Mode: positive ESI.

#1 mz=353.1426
strong (>30%): 191.0336 [C10H7O4+] 265.0867 [C17H13O3+ (loss of C4H8O2)]
medium (5-30%): 121.0644 [C8H9O+] 147.0445 [C9H7O2+] 198.1280 311.0915 [C18H15O5+ (loss of C3H6)]
weak (<5%): 219.0804 270.1122 293.0800 [C18H13O4+ (loss of C3H8O)] 335.1385
ID: C21H21O5+; most likely C21H20O5 as [M+H]+. No structure assigned. RT 453 s.

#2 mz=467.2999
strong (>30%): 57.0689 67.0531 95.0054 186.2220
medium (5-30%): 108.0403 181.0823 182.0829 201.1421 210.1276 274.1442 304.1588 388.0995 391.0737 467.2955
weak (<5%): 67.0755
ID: Best ion formula, uncertain: C24H44NaO7+. This ion alone may not settle the call. Much of the strong signal is not assigned to this ion. RT 458 s.

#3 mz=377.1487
strong (>30%): 40.9993 [H2NaO+] 140.0708 [C7H10NO2+] 149.1331 154.0645 [C11H8N+] 161.9879 167.0716 [C12H9N+•] 168.0795 [C12H10N+] 169.0844 173.0590 [C11H9O2+] 173.0846 174.0914 [C11H12NO+] 179.9979 196.1113 [C14H14N+] 198.0904 [C13H12NO+] 198.1276 [C14H16N+] 208.0931 [C9H15NNaO3+] 214.1186 [C12H17NNaO+] 220.0295 339.0341 357.0903
medium (5-30%): 228.9674 263.1199
ID: C20H22N2NaO4+; most likely C20H22N2O4 as [M+Na]+. No structure assigned. This ion alone may not settle the call. RT 441 s.

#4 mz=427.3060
strong (>30%): 69.0332 [C4H5O+] 81.0697 [C6H9+] 107.0842 [C8H11+] 129.0546 [C6H9O3+] 356.2443
medium (5-30%): 45.0324 [C2H5O+] 55.0532 [C4H7+] 61.0277 [C2H5O2+] 67.0532 [C5H7+] 69.0689 [C5H9+] 83.0482 [C5H7O+] 93.0688 [C7H9+] 99.0431 [C5H7O2+] 103.0380 [C4H7O3+] 109.1003 [C8H13+] 133.0988 147.1178 161.1314 [C12H17+] 182.0805 263.2392 367.1684 409.2946 [C24H41O5+ (loss of H2O)]
ID: Best ion formula, uncertain: C24H43O6+. A better scan would help confirm this. RT 459 s.
Chance of each structure for C24H42O6 [M+H]+: CCCCCC=CCC=CCCCCCCCC(=O)OCC(O)C1OCC(O)C1O, p=0.11; CCCCCC=CCC=CCCCCCCCC(=O)OC(CO)C1OCC(O)C1O, p=0.03; none of these, p=0.86

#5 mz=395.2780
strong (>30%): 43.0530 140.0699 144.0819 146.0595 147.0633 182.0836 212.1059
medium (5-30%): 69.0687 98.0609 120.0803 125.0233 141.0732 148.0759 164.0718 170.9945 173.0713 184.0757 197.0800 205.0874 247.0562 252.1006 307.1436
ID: By mass alone: 125.0233 C6H5O3+, 120.0803 C8H10N+. No formula scored well. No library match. RT 470 s.

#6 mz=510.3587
strong (>30%): 69.0689 [C5H9+] 120.0799 [C8H10N+] 157.1009 [C12H13+] 159.1158 [C12H15+] 219.1492 377.3219
medium (5-30%): 55.0534 [C4H7+] 57.0689 [C4H9+] 72.0804 [C4H10N+] 81.0696 [C6H9+] 93.0689 [C7H9+] 95.0864 107.0838 123.1167 [C9H15+] 136.0742 149.1321 [C11H17+] 171.1180 171.1486 182.0817 [C9H12NO3+] 199.1475 [C15H19+] 251.1784 [C19H23+] 267.1461 [C14H21NO4+•]
ID: C32H48NO4+; most likely C32H47NO4 as [M+H]+. No structure assigned. A better scan would help confirm this. RT 476 s.

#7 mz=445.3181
strong (>30%): 69.0332 [C4H5O+] 81.0693 [C6H9+] 83.0485 [C5H7O+] 111.0432 [C6H7O2+] 129.0546 [C6H9O3+] 147.0644 [C6H11O4+] 409.2968
medium (5-30%): 55.0532 [C4H7+] 57.0691 [C4H9+] 61.0281 [C2H5O2+] 69.0694 [C5H9+] 71.0852 [C5H11+] 83.0857 [C6H11+] 95.0863 99.0434 [C5H7O2+] 109.1010 [C8H13+] 117.0539 [C5H9O3+] 161.1315 [C12H17+] 163.1476 [C12H19+] 165.0755 [C6H13O5+] 245.2271 263.2364 [C18H31O+]
ID: Tentatively the lipid FA 18:2 ester of mannitol (C24H44O7, [M+H]+). RT 459 s.

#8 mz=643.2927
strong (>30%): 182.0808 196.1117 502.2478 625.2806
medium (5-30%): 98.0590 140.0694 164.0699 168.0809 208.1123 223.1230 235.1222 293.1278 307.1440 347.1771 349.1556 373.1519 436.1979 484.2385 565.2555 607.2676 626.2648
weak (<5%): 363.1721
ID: Neutral losses: 2 H2O to 607.2676. Tentative formulas, best first: C30H47N2O11S+, score 0.41; C39H39N4O5+, score 0.17. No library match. RT 496 s.

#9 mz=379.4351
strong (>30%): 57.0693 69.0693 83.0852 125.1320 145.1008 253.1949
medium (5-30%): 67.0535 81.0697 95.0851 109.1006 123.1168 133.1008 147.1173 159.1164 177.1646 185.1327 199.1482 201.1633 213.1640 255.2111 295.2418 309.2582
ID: By mass alone: 159.1164 C12H15+, 147.1173 C11H15+, 145.1008 C11H13+, 133.1008 C10H13+, 125.1320 C9H17+, 123.1168 C9H15+, 109.1006 C8H13+, 95.0851 C7H11+, 83.0852 C6H11+, 81.0697 C6H9+, 69.0693 C5H9+, 67.0535 C5H7+, 57.0693 C4H9+. No formula scored well. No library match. RT 505 s.

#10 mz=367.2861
strong (>30%): 57.0691 [C4H9+] 67.0534 [C5H7+] 81.0696 [C6H9+] 93.0689 [C7H9+] 95.0849 [C7H11+] 107.0840 109.1003 [C8H13+] 123.1162 [C9H15+] 137.1320 [C10H17+] 149.1323 [C11H17+] 263.2381 349.1564
medium (5-30%): 69.0327 [C4H5O+] 69.0688 [C5H9+] 83.0850 [C6H11+] 87.0440 [C4H7O2+] 91.0531 [C7H7+] 97.0999 121.1011 [C9H13+] 160.0760 163.1475 [C12H19+] 226.1221
ID: C22H39O4+; most likely C22H38O4 as [M+H]+. No structure assigned. RT 486 s.

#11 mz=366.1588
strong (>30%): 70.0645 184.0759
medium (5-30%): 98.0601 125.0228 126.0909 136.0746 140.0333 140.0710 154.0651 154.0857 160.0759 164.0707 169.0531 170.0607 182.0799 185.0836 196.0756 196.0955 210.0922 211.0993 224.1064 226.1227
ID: Likely metal adduct ion. RT 442 s.

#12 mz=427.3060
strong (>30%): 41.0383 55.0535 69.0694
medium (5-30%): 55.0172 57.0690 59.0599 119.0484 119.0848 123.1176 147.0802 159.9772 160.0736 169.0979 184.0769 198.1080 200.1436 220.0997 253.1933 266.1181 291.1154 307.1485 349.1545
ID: By mass alone: 119.0848 C9H11+, 69.0694 C5H9+, 59.0599 C2H7N2+, 57.0690 C4H9+, 55.0535 C4H7+, 55.0172 C3H3O+, 41.0383 C3H5+. No formula scored well. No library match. RT 499 s.

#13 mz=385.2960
strong (>30%): 55.0535 [C4H7+] 67.0533 [C5H7+] 69.0691 [C5H9+] 79.0538 [C6H7+] 81.0697 [C6H9+] 95.0849 [C7H11+]
medium (5-30%): 43.0169 [C2H3O+] 43.0530 57.0690 [C4H9+] 69.0327 [C4H5O+] 83.0845 [C6H11+] 87.0436 [C4H7O2+] 91.0531 [C7H7+] 93.0691 [C7H9+] 109.1020 119.0855 [C9H11+] 123.1159 [C9H15+] 146.0596 160.0755 184.0744 185.0824 220.0285
ID: Best ion formula, uncertain: C22H41O5+. This ion alone may not settle the call. RT 487 s.

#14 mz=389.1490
strong (>30%): 389.1473 [C21H22N2NaO4+ precursor]
medium (5-30%): 60.0439 [C2H6NO+] 88.0383 [C3H6NO2+] 371.3257
weak (<5%): 70.0288 [C3H4NO+] 87.0546 [C3H7N2O+] 91.0532 [C7H7+] 101.0696 117.0658 [C4H9N2O2+] 121.0629 [C6H10NaO+] 191.0515 204.0609 239.2356 266.2816 294.2794 311.1357 318.2797 335.3047 336.2896 354.2995 371.1369 [C21H20N2NaO3+ (loss of H2O)] 372.3109
ID: C21H22N2NaO4+; most likely C21H22N2O4 as [M+Na]+. No structure assigned. This ion alone may not settle the call. RT 450 s.

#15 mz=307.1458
strong (>30%): 201.1026 [C12H13N2O+] 229.0978 [C13H13N2O2+ (loss of C6H6)] 307.1444 [C19H19N2O2+ precursor]
medium (5-30%): 91.0533 [C7H7+] 111.0546 [C5H7N2O+]
weak (<5%): 119.0486 [C8H7O+] 119.0713 144.0810 [C10H10N+] 174.0915 197.0709
ID: Tentatively COc1nc(Cc2ccccc2)c(=O)[nH]c1Cc1ccccc1 (C19H18N2O2, [M+H]+). Likely class: Diazines. RT 449 s.
Chance of each structure for C19H18N2O2 [M+H]+: COc1nc(Cc2ccccc2)c(=O)[nH]c1Cc1ccccc1, p=0.54; none of these, p=0.46

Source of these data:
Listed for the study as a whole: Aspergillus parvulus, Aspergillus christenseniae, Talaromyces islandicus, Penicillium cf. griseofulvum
Instrument: 6545 Q-TOF LC/MS
Study: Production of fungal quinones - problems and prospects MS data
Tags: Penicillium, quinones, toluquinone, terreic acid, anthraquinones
